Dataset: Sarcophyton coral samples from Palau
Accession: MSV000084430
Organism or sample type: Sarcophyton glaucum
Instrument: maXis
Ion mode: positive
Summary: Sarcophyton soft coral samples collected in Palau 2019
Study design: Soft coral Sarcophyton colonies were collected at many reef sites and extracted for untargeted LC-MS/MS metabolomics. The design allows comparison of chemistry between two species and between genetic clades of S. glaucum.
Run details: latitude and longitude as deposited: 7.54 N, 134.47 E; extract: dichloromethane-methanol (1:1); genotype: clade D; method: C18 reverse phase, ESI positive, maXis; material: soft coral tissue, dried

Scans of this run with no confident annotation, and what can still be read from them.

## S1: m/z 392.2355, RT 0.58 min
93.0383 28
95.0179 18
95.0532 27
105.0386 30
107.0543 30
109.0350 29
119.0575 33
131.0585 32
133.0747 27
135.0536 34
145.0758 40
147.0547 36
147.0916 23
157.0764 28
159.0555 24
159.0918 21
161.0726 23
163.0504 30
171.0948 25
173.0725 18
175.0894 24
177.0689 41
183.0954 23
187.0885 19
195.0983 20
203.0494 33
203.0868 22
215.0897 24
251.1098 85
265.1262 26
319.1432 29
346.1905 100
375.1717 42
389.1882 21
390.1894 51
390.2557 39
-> No confident match or formula.

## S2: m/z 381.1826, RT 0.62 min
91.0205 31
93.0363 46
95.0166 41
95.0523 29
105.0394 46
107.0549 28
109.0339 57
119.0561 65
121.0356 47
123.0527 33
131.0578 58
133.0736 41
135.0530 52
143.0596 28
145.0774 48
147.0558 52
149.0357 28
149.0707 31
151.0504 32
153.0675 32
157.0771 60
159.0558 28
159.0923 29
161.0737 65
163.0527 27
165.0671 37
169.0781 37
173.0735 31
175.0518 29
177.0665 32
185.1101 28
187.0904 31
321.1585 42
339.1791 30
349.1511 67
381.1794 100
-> Reads as metal adduct ion. Confidence 0.53.

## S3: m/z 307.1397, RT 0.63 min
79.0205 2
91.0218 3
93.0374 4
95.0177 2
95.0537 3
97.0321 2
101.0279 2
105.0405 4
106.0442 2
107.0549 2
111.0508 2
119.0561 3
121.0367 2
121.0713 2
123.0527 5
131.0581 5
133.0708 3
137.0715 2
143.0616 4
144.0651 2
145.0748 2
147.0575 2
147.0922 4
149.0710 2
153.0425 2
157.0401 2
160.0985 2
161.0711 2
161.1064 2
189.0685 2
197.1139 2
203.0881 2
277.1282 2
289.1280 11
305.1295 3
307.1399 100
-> Losses from the precursor: H2O to 289.1280, CH2O to 277.1282. By mass alone: 144.0651 C6H10NO3+, 137.0715 C7H9N2O+.

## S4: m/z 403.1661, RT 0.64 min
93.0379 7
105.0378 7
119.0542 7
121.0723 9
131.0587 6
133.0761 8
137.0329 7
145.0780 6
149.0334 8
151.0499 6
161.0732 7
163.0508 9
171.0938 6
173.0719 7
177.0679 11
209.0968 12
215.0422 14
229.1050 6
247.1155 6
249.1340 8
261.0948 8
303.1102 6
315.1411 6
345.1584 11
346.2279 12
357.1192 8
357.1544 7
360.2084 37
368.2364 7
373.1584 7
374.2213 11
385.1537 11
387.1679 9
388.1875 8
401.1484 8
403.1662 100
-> Ion formula probably C24H23N2O4+. Another ion of the same compound would help confirm this.

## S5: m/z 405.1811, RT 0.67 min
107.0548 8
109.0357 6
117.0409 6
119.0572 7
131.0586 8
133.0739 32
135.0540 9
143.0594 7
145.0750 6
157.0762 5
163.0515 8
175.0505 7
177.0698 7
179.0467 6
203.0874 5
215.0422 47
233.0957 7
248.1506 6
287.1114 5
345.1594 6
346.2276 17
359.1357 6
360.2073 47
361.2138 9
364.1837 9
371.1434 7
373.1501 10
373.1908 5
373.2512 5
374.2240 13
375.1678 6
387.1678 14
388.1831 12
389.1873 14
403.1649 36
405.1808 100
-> Ion formula probably C24H25N2O4+. A better scan would help confirm this.

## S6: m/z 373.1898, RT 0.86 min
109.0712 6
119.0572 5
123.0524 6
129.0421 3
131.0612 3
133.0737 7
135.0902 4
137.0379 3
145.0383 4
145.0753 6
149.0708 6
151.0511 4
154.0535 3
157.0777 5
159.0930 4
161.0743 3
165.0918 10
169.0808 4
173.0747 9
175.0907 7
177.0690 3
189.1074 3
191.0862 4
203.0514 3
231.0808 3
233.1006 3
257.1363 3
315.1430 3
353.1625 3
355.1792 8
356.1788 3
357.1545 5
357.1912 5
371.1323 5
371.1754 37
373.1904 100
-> Losses from the precursor: H2O to 355.1792.

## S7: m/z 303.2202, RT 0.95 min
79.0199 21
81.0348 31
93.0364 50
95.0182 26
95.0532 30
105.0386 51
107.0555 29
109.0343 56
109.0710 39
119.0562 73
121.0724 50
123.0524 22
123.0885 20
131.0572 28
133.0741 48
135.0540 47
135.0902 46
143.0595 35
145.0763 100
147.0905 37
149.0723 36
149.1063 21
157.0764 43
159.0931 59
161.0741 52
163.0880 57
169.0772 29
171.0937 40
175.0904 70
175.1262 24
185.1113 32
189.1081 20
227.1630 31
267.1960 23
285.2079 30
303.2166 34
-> Losses from the precursor: H2O to 285.2079.

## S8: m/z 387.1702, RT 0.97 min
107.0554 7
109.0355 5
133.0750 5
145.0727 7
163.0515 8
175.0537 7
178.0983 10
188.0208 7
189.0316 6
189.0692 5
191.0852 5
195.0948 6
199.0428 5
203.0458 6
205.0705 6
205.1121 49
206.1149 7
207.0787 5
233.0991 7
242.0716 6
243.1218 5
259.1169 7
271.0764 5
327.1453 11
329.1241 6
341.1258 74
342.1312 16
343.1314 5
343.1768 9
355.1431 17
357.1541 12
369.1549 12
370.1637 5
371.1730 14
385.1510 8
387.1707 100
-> Ion formula probably C24H23N2O3+. A better scan would help confirm this.

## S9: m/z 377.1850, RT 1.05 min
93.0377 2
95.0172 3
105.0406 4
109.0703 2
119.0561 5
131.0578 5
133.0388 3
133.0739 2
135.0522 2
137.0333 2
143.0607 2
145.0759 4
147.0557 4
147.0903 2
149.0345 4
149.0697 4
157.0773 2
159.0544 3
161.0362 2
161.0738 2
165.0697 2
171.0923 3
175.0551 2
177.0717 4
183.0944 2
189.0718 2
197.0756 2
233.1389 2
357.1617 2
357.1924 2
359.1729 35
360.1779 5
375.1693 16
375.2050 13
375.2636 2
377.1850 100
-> Losses from the precursor: H2O to 359.1729. By mass alone: 171.0923 C11H11N2+.

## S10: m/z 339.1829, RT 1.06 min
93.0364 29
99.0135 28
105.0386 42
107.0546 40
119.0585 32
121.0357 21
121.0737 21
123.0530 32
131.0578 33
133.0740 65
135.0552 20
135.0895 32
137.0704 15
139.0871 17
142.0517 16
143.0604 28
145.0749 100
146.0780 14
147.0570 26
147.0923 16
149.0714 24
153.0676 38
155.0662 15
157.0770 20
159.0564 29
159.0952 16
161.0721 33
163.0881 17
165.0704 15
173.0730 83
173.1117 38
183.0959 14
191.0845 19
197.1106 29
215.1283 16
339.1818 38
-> By mass alone: 165.0704 C13H9+, 143.0604 C9H7N2+, 139.0871 C7H11N2O+.

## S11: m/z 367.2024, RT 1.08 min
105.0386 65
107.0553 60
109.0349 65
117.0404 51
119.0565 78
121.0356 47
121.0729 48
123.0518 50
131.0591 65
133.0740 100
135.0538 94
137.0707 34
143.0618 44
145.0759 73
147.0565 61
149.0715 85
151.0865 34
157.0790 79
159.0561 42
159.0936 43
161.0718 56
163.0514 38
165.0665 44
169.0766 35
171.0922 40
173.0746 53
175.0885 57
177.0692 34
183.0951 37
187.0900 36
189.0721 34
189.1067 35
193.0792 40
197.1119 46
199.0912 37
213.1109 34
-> Likely formula C22H26N2O3 ([M+H]+, ion C22H27N2O3+).

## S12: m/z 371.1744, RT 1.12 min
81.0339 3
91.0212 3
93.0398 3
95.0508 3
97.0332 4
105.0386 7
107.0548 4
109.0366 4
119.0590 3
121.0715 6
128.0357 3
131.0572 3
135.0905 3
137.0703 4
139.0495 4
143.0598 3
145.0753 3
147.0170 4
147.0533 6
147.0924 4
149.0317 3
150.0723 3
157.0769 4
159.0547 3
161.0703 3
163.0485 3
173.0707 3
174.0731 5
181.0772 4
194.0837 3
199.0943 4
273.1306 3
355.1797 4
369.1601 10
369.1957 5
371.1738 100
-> By mass alone: 143.0598 C9H7N2+, 81.0339 C5H5O+.

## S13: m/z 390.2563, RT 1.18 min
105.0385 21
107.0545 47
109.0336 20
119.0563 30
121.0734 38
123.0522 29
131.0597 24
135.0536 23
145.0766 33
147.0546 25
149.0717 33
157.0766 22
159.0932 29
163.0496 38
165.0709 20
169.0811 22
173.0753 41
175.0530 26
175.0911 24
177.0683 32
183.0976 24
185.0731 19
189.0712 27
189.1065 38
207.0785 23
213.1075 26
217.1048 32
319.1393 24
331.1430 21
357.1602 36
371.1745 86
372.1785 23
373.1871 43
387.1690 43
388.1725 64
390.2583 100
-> Unassigned.

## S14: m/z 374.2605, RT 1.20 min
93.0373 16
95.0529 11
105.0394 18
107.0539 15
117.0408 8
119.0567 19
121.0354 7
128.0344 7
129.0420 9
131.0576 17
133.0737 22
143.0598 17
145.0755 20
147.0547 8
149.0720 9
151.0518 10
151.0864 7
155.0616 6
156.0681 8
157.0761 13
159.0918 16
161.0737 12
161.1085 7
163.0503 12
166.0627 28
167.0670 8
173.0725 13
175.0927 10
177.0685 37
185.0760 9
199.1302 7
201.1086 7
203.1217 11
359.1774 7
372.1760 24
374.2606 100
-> By mass alone: 151.0864 C8H11N2O+, 143.0598 C9H7N2+, 128.0344 C5H6NO3+.

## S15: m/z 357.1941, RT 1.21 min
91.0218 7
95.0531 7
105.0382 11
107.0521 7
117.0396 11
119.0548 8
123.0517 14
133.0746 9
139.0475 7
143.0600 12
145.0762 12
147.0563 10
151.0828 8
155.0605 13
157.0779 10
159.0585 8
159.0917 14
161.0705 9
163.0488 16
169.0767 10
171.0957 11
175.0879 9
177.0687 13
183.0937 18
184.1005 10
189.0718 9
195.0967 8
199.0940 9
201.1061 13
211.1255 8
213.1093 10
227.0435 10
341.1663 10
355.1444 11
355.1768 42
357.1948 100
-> By mass alone: 143.0600 C9H7N2+.

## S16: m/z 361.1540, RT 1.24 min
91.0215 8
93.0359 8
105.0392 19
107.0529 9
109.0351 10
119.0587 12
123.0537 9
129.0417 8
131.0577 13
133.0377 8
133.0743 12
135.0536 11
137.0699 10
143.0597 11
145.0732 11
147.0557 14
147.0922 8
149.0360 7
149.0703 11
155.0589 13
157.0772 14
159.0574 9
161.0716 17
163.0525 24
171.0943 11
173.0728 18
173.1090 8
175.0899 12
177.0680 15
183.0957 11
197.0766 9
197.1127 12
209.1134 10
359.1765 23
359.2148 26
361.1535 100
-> Ion formula probably C20H22N2NaO3+. Another ion of the same compound would help confirm this.
